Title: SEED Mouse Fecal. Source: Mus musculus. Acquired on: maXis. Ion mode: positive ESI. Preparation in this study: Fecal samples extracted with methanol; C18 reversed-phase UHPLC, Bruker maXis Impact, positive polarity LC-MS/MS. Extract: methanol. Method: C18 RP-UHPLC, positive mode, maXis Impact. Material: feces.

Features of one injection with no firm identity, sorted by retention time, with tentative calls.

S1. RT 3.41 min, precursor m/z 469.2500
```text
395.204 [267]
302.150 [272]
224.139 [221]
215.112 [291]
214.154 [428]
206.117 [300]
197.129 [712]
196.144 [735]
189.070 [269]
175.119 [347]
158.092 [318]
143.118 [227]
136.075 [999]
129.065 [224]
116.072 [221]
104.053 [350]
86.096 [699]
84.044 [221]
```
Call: Fragments with one fitting formula: 86.096 C5H12N+, 84.044 C4H6NO+.

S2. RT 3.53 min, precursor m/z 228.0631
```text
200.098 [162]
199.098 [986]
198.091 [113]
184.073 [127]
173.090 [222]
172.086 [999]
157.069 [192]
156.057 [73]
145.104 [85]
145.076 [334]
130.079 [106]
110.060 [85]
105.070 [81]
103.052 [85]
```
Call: The ion is C11H11NNaO3+. This ion alone may not settle the call. Much of the strong signal is not assigned to this ion.

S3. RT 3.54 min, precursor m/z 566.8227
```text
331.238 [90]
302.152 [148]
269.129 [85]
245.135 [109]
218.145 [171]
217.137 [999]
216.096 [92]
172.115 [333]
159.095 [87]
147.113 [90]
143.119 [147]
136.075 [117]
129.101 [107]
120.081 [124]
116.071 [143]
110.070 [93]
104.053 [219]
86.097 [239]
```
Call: Fragments with one fitting formula: 120.081 C8H10N+, 116.071 C5H10NO2+, 86.097 C5H12N+.

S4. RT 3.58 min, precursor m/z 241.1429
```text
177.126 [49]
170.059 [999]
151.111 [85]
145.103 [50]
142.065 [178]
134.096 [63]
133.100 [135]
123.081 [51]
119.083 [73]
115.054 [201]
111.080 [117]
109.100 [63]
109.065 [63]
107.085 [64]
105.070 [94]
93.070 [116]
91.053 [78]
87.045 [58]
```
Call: Fragments with one fitting formula: 142.065 C10H8N+, 134.096 C9H12N+, 107.085 C8H11+, 105.070 C8H9+, 93.070 C7H9+, 87.045 C4H7O2+.

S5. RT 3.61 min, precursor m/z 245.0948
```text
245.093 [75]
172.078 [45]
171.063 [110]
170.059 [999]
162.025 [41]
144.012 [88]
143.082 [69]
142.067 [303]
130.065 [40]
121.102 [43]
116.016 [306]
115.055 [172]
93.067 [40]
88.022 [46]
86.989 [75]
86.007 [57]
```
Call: [M+H]+ of C12H10N4O2; best candidate, uncertain: lumichrome, Cc1cc2nc3[nH]c(=O)[nH]c(=O)c3nc2cc1C. The selected precursor is its M+2 isotope peak. (p = 0.63)

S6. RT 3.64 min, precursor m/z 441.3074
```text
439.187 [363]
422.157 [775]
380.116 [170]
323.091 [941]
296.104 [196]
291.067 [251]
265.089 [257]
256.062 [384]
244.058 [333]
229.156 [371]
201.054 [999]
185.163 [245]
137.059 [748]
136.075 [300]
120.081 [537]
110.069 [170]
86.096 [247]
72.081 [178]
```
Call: Likely formula C22H40N4O5 ([M+H]+, ion C22H41N4O5+). Much of the strong signal is not assigned to this ion.

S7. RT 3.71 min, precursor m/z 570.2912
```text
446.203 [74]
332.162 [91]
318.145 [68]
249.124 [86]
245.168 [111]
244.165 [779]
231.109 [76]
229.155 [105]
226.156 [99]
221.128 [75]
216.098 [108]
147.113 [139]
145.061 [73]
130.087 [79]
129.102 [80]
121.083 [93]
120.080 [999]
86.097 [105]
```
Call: Fragments with one fitting formula: 120.080 C8H10N+, 86.097 C5H12N+.

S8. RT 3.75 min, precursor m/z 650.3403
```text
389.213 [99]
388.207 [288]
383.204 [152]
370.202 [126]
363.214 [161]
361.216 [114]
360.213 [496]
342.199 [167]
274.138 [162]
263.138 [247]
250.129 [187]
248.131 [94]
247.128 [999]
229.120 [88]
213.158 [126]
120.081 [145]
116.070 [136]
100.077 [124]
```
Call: Likely formula C31H47N5O10 ([M+H]+, ion C31H48N5O10+). Class: Carboxylic acids and derivatives. (p = 0.79).
Assigned peaks: m/z 388.207 C17H30N3O7+ | m/z 370.202 C22H28NO4+ | m/z 360.213 C16H30N3O6+ | m/z 342.199 C11H28N5O7+ | m/z 263.138 C14H19N2O3+ | m/z 247.128 C10H19N2O5+ | m/z 120.081 C8H10N+
